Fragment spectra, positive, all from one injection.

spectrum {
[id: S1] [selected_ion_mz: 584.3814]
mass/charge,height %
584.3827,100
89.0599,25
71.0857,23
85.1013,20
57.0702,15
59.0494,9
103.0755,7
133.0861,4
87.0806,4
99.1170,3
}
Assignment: By mass alone: 103.0755 C5H11O2+, 99.1170 C7H15+, 89.0599 C4H9O2+, 87.0806 C5H11O+, 85.1013 C6H13+, 71.0857 C5H11+, 59.0494 C3H7O+, 57.0702 C4H9+. Formula candidates: C31H54NO9+, score 0.32. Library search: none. Retention 1245 s.

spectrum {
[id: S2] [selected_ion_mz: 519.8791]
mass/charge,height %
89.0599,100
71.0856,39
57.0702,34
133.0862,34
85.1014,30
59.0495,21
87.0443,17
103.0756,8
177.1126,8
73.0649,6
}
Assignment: By mass alone: 133.0862 C6H13O3+, 103.0756 C5H11O2+, 89.0599 C4H9O2+, 87.0443 C4H7O2+, 85.1014 C6H13+, 73.0649 C4H9O+, 71.0856 C5H11+, 59.0495 C3H7O+, 57.0702 C4H9+. No formula scored well. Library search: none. Retention 1245 s.

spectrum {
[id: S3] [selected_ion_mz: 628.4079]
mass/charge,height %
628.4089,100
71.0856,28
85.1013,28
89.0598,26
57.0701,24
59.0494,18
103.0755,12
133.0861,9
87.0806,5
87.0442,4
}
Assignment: By mass alone: 103.0755 C5H11O2+, 89.0598 C4H9O2+, 87.0806 C5H11O+, 87.0442 C4H7O2+, 85.1013 C6H13+, 71.0856 C5H11+, 59.0494 C3H7O+, 57.0701 C4H9+. Formula candidates: C33H58NO10+, score 0.22. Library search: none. Retention 1248 s.

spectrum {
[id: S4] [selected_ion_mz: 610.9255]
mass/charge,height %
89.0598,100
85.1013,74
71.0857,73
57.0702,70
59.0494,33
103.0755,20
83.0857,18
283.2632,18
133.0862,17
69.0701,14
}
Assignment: By mass alone: 133.0862 C6H13O3+, 103.0755 C5H11O2+, 89.0598 C4H9O2+, 85.1013 C6H13+, 83.0857 C6H11+, 71.0857 C5H11+, 69.0701 C5H9+, 59.0494 C3H7O+, 57.0702 C4H9+. No formula scored well. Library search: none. Retention 1248 s.

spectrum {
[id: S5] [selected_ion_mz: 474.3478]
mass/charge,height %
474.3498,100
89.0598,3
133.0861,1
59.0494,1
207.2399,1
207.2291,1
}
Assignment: By mass alone: 89.0598 C4H9O2+, 59.0494 C3H7O+. No formula scored well. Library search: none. Retention 1248 s.

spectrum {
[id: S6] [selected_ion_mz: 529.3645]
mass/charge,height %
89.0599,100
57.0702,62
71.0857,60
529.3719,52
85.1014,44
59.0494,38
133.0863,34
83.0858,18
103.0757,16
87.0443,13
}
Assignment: By mass alone: 133.0863 C6H13O3+, 103.0757 C5H11O2+, 89.0599 C4H9O2+, 87.0443 C4H7O2+, 85.1014 C6H13+, 83.0858 C6H11+, 71.0857 C5H11+, 59.0494 C3H7O+, 57.0702 C4H9+. Formula candidates: C29H54O6P+, score 0.48. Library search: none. Retention 1251 s.

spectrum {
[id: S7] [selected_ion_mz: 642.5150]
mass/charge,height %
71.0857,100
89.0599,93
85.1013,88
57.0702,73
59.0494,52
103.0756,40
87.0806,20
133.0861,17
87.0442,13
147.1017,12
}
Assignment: Ion C33H72NO10+, likely [M+NH4]+ of C33H68O10; structure open. Class: Organooxygen compounds. Retention 1259 s.
Chance of each structure for C33H68O10 [M+NH4]+: CCCCCCCCCCCCOCC(C)OCC(C)OCC(C)OCCOCCOCCOCCOCCOCCO (0.15); CCCCCCCCCCCCCOCC(C)OCC(C)OCCOCCOCCOCCOCCOCCOCCO (0.06); other (0.79)
Peak assignments: 147.1017 C7H15O3+; 133.0861 C6H13O3+; 103.0756 C5H11O2+; 89.0599 C4H9O2+; 87.0806 C5H11O+; 87.0442 C4H7O2+; 85.1013 C6H13+; 71.0857 C5H11+; 59.0494 C3H7O+; 57.0702 C4H9+

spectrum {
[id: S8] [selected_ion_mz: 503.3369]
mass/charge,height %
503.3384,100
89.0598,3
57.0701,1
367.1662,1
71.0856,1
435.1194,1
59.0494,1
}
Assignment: Formula candidates: C30H47O6+, score 0.51. If right, neutral C30H46O6, [M+H]+. If C30H47O6+: assigned ions: 71.0856 C5H11+, 59.0494 C3H7O+, 57.0701 C4H9+. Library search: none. Retention 1259 s.

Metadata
Acquired on: Q Exactive HF
Preparation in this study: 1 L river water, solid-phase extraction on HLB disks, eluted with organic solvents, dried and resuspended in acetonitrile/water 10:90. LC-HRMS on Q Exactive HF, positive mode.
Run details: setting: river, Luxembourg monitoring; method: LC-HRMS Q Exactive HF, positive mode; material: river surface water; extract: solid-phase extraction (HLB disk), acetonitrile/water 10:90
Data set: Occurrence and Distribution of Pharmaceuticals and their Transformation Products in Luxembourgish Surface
